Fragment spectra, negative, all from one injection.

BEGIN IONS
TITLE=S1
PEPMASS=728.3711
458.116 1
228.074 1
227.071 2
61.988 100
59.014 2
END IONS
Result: Tentative formulas, best first: C45H50N3O6-, score 0.18. Collision energy 27.5.

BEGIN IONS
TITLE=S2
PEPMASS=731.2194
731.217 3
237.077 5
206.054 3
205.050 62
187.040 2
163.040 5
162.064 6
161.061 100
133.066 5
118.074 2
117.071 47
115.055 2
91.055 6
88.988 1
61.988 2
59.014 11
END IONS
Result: Tentative composition C35H39O17-. Collision energy 27.5.
Annotated peaks: m/z 59.014 C2H3O2- | m/z 91.055 C7H7- | m/z 117.071 C9H9- | m/z 133.066 C9H9O- | m/z 161.061 C10H9O2- | m/z 163.040 C9H7O3- | m/z 205.050 C11H9O4- | m/z 237.077 C12H13O5- | m/z 731.217 C35H39O17- (precursor)

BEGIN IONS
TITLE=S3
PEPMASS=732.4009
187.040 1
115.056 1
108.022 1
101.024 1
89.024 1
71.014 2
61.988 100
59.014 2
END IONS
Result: Tentative formulas, best first: C32H62NO17-, score 0.52; C36H62NO12S-, score 0.10. Collision energy 27.5.

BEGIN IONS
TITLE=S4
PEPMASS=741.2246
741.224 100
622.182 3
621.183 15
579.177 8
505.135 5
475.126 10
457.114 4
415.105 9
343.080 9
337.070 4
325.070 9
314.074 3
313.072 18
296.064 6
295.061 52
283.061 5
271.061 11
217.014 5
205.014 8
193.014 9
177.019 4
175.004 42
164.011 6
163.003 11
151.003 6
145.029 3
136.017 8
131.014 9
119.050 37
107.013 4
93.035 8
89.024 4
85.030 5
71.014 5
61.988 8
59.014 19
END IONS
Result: Composition C33H41O19-; not identified further. Class: Flavonoids. Collision energy 27.5.
Annotated peaks: m/z 59.014 C2H3O2- | m/z 71.014 C3H3O2- | m/z 85.030 C4H5O2- | m/z 89.024 C3H5O3- | m/z 93.035 C6H5O- | m/z 119.050 C8H7O- | m/z 136.017 C7H4O3-• | m/z 145.029 C9H5O2- | m/z 177.019 C9H5O4- | m/z 271.061 C15H11O5- | m/z 283.061 C16H11O5- | m/z 313.072 C17H13O6- | m/z 415.105 C21H19O9- | m/z 457.114 C23H21O10- | m/z 475.126 C23H23O11- | m/z 621.183 C29H33O15- loss of C4H8O4 | m/z 741.224 C33H41O19- (precursor)

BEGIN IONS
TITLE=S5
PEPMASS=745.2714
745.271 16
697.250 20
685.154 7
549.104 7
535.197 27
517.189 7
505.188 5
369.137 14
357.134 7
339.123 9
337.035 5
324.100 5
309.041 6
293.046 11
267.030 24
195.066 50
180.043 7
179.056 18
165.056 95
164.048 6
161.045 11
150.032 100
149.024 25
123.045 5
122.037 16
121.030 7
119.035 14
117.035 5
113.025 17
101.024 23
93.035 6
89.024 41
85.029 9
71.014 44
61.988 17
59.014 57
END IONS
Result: Fragments with one fitting formula: 149.024 C8H5O3-, 113.025 C5H5O3-, 101.024 C4H5O3-, 93.035 C6H5O-, 89.024 C3H5O3-, 85.029 C4H5O2-, 71.014 C3H3O2-, 59.014 C2H3O2-. Often a marker: 113.025 (hexuronic acid or hexose fragment), 89.024 (lactate); isomers are possible. Collision energy 27.5.

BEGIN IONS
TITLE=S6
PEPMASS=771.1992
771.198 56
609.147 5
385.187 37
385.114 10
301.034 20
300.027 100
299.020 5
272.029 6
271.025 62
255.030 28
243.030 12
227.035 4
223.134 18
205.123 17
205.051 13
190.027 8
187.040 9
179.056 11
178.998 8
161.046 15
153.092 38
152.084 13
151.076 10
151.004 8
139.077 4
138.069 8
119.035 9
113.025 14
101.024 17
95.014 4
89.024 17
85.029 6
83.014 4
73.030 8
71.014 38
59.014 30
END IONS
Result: Ion C33H39O21-, likely [M-H]- of C33H40O21; structure open. Class: Flavonoids. Collision energy 27.5.
Chance of each structure for C33H40O21 [M-H]-: 14% quercetin-3-O-glc-1-3-rham-1-6-glucoside, CC1OC(OCC2OC(Oc3c(-c4ccc(O)c(O)c4)oc4cc(O)cc(O)c4c3=O)C(O)C(O)C2O)C(O)C(OC2OC(CO)C(O)C(O)C2O)C1O | 86% not listed
Annotated peaks: m/z 59.014 C2H3O2- | m/z 71.014 C3H3O2- | m/z 73.030 C3H5O2- | m/z 83.014 C4H3O2- | m/z 85.029 C4H5O2- | m/z 89.024 C3H5O3- | m/z 95.014 C5H3O2- | m/z 101.024 C4H5O3- | m/z 113.025 C5H5O3- | m/z 119.035 C4H7O4- | m/z 139.077 C8H11O2- | m/z 151.076 C9H11O2- | m/z 152.084 C9H12O2-• | m/z 153.092 C9H13O2- | m/z 161.046 C6H9O5- | m/z 179.056 C6H11O6- | m/z 187.040 C11H7O3- | m/z 205.051 C11H9O4- | m/z 205.123 C13H17O2- | m/z 223.134 C13H19O3- | m/z 300.027 C15H8O7-• | m/z 385.114 C17H21O10- | m/z 385.187 C19H29O8- | m/z 609.147 C27H29O16- loss of C6H10O5 | m/z 771.198 C33H39O21- (precursor)

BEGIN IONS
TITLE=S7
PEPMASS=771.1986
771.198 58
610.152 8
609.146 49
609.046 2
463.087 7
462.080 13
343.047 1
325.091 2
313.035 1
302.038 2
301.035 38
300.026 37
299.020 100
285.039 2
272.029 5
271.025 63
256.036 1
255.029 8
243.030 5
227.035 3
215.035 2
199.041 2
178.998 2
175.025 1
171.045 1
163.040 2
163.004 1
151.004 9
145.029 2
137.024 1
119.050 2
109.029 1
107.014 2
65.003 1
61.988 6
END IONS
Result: [M-H]- of C33H40O21; a weak lead is Quercetin 3-galactoside-7-neohesperidoside, CC1OC(OC2C(Oc3cc(O)c4c(=O)c(OC5OC(CO)C(O)C(O)C5O)c(-c5ccc(O)c(O)c5)oc4c3)OC(CO)C(O)C2O)C(O)C(O)C1O or something close to it. Class: Flavonoids. Collision energy 27.5.
Chance of each structure for C33H40O21 [M-H]-: 20% CC1OC(Oc2c(-c3ccc(O)c(O)c3)oc3cc(OC4OC(CO)C(O)C(O)C4O)cc(O)c3c2=O)C(OC2OC(CO)C(O)C(O)C2O)C(O)C1O | 15% CC1OC(OC2C(Oc3c(-c4ccc(O)c(O)c4)oc4cc(OC5OC(CO)C(O)C(O)C5O)cc(O)c4c3=O)OC(CO)C(O)C2O)C(O)C(O)C1O | 13% Quercetin 3-galactoside-7-neohesperidoside, CC1OC(OC2C(Oc3cc(O)c4c(=O)c(OC5OC(CO)C(O)C(O)C5O)c(-c5ccc(O)c(O)c5)oc4c3)OC(CO)C(O)C2O)C(O)C(O)C1O | 12% quercetin 3-rutinoside-7-galactoside, CC1OC(OCC2OC(Oc3c(-c4ccc(O)c(O)c4)oc4cc(OC5OC(CO)C(O)C(O)C5O)cc(O)c4c3=O)C(O)C(O)C2O)C(O)C(O)C1O | 40% not listed
Annotated peaks: m/z 243.030 C13H7O5- | m/z 609.146 C27H29O16- loss of C6H10O5 | m/z 771.198 C33H39O21- (precursor)

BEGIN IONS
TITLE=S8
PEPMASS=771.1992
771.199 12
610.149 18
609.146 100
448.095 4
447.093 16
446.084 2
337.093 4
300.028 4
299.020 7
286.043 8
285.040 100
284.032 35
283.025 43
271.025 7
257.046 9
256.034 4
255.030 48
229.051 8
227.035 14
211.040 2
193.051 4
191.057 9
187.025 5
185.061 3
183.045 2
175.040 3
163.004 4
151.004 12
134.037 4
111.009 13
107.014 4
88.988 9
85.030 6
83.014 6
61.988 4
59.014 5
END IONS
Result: [M-H]- of C33H40O21; a weak lead is O=c1c(OC2OC(CO)C(OC3OC(CO)C(O)C(O)C3O)C(O)C2O)c(-c2ccc(O)cc2)oc2cc(OC3OC(CO)C(O)C(O)C3O)cc(O)c12 or something close to it. Class: Flavonoids. Collision energy 27.5.
Chance of each structure for C33H40O21 [M-H]-: 20% Kaempferol 3-sophoroside-7-glucoside, O=c1c(OC2OC(CO)C(O)C(O)C2OC2OC(CO)C(O)C(O)C2O)c(-c2ccc(O)cc2)oc2cc(OC3OC(CO)C(O)C(O)C3O)cc(O)c12 | 11% O=c1c(OC2OC(CO)C(OC3OC(CO)C(O)C(O)C3O)C(O)C2O)c(-c2ccc(O)cc2)oc2cc(OC3OC(CO)C(O)C(O)C3O)cc(O)c12 | 5% Kaempferol 3,7,4'-O-triglucoside, O=c1c(OC2OC(CO)C(O)C(O)C2O)c(-c2ccc(OC3OC(CO)C(O)C(O)C3O)cc2)oc2cc(OC3OC(CO)C(O)C(O)C3O)cc(O)c12 | 4% Kaempferol 3-gentiobioside-7-glucoside, O=c1c(OC2OC(COC3OC(CO)C(O)C(O)C3O)C(O)C(O)C2O)c(-c2ccc(O)cc2)oc2cc(OC3OC(CO)C(O)C(O)C3O)cc(O)c12 | 60% not listed
Annotated peaks: m/z 59.014 C2H3O2- | m/z 83.014 C4H3O2- | m/z 85.030 C4H5O2- | m/z 88.988 C2HO4- | m/z 111.009 C5H3O3- | m/z 187.025 C7H7O6- | m/z 191.057 C7H11O6- | m/z 193.051 C10H9O4- | m/z 227.035 C13H7O4- | m/z 229.051 C13H9O4- | m/z 257.046 C14H9O5- | m/z 284.032 C15H8O6-• | m/z 285.040 C15H9O6- | m/z 337.093 C16H17O8- | m/z 447.093 C21H19O11- | m/z 609.146 C27H29O16- loss of C6H10O5 | m/z 771.199 C33H39O21- (precursor)

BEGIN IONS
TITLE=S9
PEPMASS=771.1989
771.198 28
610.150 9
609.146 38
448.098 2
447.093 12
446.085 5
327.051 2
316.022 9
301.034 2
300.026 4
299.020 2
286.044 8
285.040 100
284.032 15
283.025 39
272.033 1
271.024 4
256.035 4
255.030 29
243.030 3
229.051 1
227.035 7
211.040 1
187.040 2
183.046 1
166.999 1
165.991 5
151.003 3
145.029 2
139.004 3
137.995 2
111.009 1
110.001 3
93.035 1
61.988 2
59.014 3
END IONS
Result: [M-H]- of C33H40O21; a weak lead is O=c1c(OC2OC(CO)C(OC3OC(CO)C(O)C(O)C3O)C(O)C2O)c(-c2ccc(O)cc2)oc2cc(OC3OC(CO)C(O)C(O)C3O)cc(O)c12 or something close to it. Class: Flavonoids. Collision energy 27.5.
Chance of each structure for C33H40O21 [M-H]-: 20% Kaempferol 3-sophoroside-7-glucoside, O=c1c(OC2OC(CO)C(O)C(O)C2OC2OC(CO)C(O)C(O)C2O)c(-c2ccc(O)cc2)oc2cc(OC3OC(CO)C(O)C(O)C3O)cc(O)c12 | 11% O=c1c(OC2OC(CO)C(OC3OC(CO)C(O)C(O)C3O)C(O)C2O)c(-c2ccc(O)cc2)oc2cc(OC3OC(CO)C(O)C(O)C3O)cc(O)c12 | 5% Kaempferol 3,7,4'-O-triglucoside, O=c1c(OC2OC(CO)C(O)C(O)C2O)c(-c2ccc(OC3OC(CO)C(O)C(O)C3O)cc2)oc2cc(OC3OC(CO)C(O)C(O)C3O)cc(O)c12 | 4% Kaempferol 3-gentiobioside-7-glucoside, O=c1c(OC2OC(COC3OC(CO)C(O)C(O)C3O)C(O)C(O)C2O)c(-c2ccc(O)cc2)oc2cc(OC3OC(CO)C(O)C(O)C3O)cc(O)c12 | 60% not listed
Annotated peaks: m/z 227.035 C13H7O4- | m/z 285.040 C15H9O6- | m/z 771.198 C33H39O21- (precursor)

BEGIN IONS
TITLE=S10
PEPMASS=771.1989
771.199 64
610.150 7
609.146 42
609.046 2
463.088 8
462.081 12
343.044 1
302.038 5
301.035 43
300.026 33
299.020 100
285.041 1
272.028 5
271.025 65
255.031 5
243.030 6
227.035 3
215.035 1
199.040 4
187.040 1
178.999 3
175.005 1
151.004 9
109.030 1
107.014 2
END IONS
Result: [M-H]- of C33H40O21; a weak lead is Quercetin 3-galactoside-7-neohesperidoside, CC1OC(OC2C(Oc3cc(O)c4c(=O)c(OC5OC(CO)C(O)C(O)C5O)c(-c5ccc(O)c(O)c5)oc4c3)OC(CO)C(O)C2O)C(O)C(O)C1O or something close to it. Collision energy 27.5.
Chance of each structure for C33H40O21 [M-H]-: 20% CC1OC(Oc2c(-c3ccc(O)c(O)c3)oc3cc(OC4OC(CO)C(O)C(O)C4O)cc(O)c3c2=O)C(OC2OC(CO)C(O)C(O)C2O)C(O)C1O | 15% CC1OC(OC2C(Oc3c(-c4ccc(O)c(O)c4)oc4cc(OC5OC(CO)C(O)C(O)C5O)cc(O)c4c3=O)OC(CO)C(O)C2O)C(O)C(O)C1O | 13% Quercetin 3-galactoside-7-neohesperidoside, CC1OC(OC2C(Oc3cc(O)c4c(=O)c(OC5OC(CO)C(O)C(O)C5O)c(-c5ccc(O)c(O)c5)oc4c3)OC(CO)C(O)C2O)C(O)C(O)C1O | 12% quercetin 3-rutinoside-7-galactoside, CC1OC(OCC2OC(Oc3c(-c4ccc(O)c(O)c4)oc4cc(OC5OC(CO)C(O)C(O)C5O)cc(O)c4c3=O)C(O)C(O)C2O)C(O)C(O)C1O | 40% not listed
Annotated peaks: m/z 243.030 C13H7O5- | m/z 462.081 C21H18O12-• | m/z 609.146 C27H29O16- loss of C6H10O5 | m/z 771.199 C33H39O21- (precursor)

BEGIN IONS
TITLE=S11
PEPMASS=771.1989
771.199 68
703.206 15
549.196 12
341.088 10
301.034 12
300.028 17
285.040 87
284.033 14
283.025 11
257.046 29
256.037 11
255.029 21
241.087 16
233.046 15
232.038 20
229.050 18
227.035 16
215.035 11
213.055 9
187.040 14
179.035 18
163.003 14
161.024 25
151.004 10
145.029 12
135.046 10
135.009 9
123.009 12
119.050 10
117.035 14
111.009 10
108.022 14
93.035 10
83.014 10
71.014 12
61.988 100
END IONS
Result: Composition C33H39O21-; not identified further. Class: Flavonoids. Collision energy 27.5.
Annotated peaks: m/z 71.014 C3H3O2- | m/z 83.014 C4H3O2- | m/z 93.035 C6H5O- | m/z 108.022 C6H4O2-• | m/z 111.009 C5H3O3- | m/z 117.035 C8H5O- | m/z 119.050 C8H7O- | m/z 135.046 C8H7O2- | m/z 145.029 C9H5O2- | m/z 161.024 C9H5O3- | m/z 179.035 C9H7O4- | m/z 187.040 C11H7O3- | m/z 213.055 C13H9O3- | m/z 215.035 C12H7O4- | m/z 227.035 C13H7O4- | m/z 229.050 C13H9O4- | m/z 232.038 C12H8O5-• | m/z 233.046 C12H9O5- | m/z 241.087 C15H13O3- | m/z 257.046 C14H9O5- | m/z 284.033 C15H8O6-• | m/z 285.040 C15H9O6- | m/z 300.028 C15H8O7-• | m/z 341.088 C15H17O9- | m/z 771.199 C33H39O21- (precursor)

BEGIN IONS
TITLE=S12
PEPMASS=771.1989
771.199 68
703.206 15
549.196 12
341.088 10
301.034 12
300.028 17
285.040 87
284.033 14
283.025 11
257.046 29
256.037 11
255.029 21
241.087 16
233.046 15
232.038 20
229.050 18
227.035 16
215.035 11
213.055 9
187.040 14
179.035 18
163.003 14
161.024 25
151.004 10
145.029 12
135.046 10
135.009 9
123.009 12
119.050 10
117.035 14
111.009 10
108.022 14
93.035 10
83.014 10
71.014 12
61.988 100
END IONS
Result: Composition C33H39O21-; not identified further. Class: Flavonoids. Collision energy 27.5.
Annotated peaks: m/z 71.014 C3H3O2- | m/z 83.014 C4H3O2- | m/z 93.035 C6H5O- | m/z 108.022 C6H4O2-• | m/z 111.009 C5H3O3- | m/z 117.035 C8H5O- | m/z 119.050 C8H7O- | m/z 135.046 C8H7O2- | m/z 145.029 C9H5O2- | m/z 161.024 C9H5O3- | m/z 179.035 C9H7O4- | m/z 187.040 C11H7O3- | m/z 213.055 C13H9O3- | m/z 215.035 C12H7O4- | m/z 227.035 C13H7O4- | m/z 229.050 C13H9O4- | m/z 232.038 C12H8O5-• | m/z 233.046 C12H9O5- | m/z 241.087 C15H13O3- | m/z 257.046 C14H9O5- | m/z 284.033 C15H8O6-• | m/z 285.040 C15H9O6- | m/z 300.028 C15H8O7-• | m/z 341.088 C15H17O9- | m/z 771.199 C33H39O21- (precursor)

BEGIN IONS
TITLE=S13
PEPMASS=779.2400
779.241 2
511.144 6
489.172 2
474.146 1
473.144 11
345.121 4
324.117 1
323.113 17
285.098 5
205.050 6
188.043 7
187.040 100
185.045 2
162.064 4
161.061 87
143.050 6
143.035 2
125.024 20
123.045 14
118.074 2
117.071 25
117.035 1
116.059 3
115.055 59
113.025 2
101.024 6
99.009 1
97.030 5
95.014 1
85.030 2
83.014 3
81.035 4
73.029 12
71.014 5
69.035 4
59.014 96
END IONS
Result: [M-H]- of C36H44O19; a weak lead is CC(=O)OCC1OC(OC(CC(=O)O)(Cc2ccccc2)C(=O)OCc2ccc(OC3OC(CO)C(O)C(O)C3O)cc2)C(OC(C)=O)C(OC(C)=O)C1O or something close to it. Collision energy 27.5.
Annotated peaks: m/z 59.014 C2H3O2- | m/z 71.014 C3H3O2- | m/z 73.029 C3H5O2- | m/z 97.030 C5H5O2- | m/z 101.024 C4H5O3- | m/z 115.055 C9H7- | m/z 117.071 C9H9- | m/z 123.045 C7H7O2- | m/z 125.024 C6H5O3- | m/z 143.050 C10H7O- | m/z 161.061 C10H9O2- | m/z 187.040 C11H7O3- | m/z 205.050 C11H9O4- | m/z 285.098 C13H17O7- | m/z 779.241 C36H43O19- (precursor)

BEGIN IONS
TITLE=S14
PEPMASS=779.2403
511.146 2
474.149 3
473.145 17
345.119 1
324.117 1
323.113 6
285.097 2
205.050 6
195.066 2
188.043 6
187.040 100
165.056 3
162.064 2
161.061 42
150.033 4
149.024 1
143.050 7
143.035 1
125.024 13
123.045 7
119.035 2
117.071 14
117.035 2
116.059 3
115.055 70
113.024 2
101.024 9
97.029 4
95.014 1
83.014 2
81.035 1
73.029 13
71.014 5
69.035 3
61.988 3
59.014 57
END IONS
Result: [M-H]- of C36H44O19; a weak lead is CC(=O)OCC1OC(OC(CC(=O)O)(Cc2ccccc2)C(=O)OCc2ccc(OC3OC(CO)C(O)C(O)C3O)cc2)C(OC(C)=O)C(OC(C)=O)C1O or something close to it. Collision energy 27.5.
Annotated peaks: m/z 59.014 C2H3O2- | m/z 71.014 C3H3O2- | m/z 73.029 C3H5O2- | m/z 101.024 C4H5O3- | m/z 115.055 C9H7- | m/z 117.071 C9H9- | m/z 123.045 C7H7O2- | m/z 125.024 C6H5O3- | m/z 143.050 C10H7O- | m/z 161.061 C10H9O2- | m/z 187.040 C11H7O3- | m/z 205.050 C11H9O4- | m/z 473.145 C24H25O10-

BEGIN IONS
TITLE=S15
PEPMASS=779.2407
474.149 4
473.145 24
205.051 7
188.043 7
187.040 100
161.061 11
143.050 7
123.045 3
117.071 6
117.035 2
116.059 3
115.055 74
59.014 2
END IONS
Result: [M-H]- of C36H44O19; a weak lead is CC(=O)OCC1OC(OC(CC(=O)O)(Cc2ccccc2)C(=O)OCc2ccc(OC3OC(CO)C(O)C(O)C3O)cc2)C(OC(C)=O)C(OC(C)=O)C1O or something close to it. Collision energy 27.5.
Annotated peaks: m/z 115.055 C9H7- | m/z 117.071 C9H9- | m/z 143.050 C10H7O- | m/z 161.061 C10H9O2- | m/z 187.040 C11H7O3- | m/z 205.051 C11H9O4-

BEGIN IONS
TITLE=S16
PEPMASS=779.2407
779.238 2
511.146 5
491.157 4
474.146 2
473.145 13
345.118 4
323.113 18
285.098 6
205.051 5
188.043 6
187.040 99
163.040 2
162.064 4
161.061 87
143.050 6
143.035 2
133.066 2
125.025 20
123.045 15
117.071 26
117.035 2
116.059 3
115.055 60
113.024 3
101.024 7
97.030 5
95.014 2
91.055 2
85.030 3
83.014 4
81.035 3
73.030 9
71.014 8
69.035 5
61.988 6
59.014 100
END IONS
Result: [M-H]- of C36H44O19; a weak lead is CC(=O)OCC1OC(OC(CC(=O)O)(Cc2ccccc2)C(=O)OCc2ccc(OC3OC(CO)C(O)C(O)C3O)cc2)C(OC(C)=O)C(OC(C)=O)C1O or something close to it. Collision energy 27.5.
Annotated peaks: m/z 59.014 C2H3O2- | m/z 69.035 C4H5O- | m/z 71.014 C3H3O2- | m/z 73.030 C3H5O2- | m/z 83.014 C4H3O2- | m/z 97.030 C5H5O2- | m/z 101.024 C4H5O3- | m/z 115.055 C9H7- | m/z 117.071 C9H9- | m/z 123.045 C7H7O2- | m/z 125.025 C6H5O3- | m/z 143.050 C10H7O- | m/z 161.061 C10H9O2- | m/z 187.040 C11H7O3- | m/z 205.051 C11H9O4- | m/z 511.146 C23H27O13- | m/z 779.238 C36H43O19- (precursor)

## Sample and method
Organism listed for the study: Arundina graminifolia
Instrument: Q Exactive
Data set: Reference metabolome of Arundina graminifolia, several tissues, redundant spectra removed
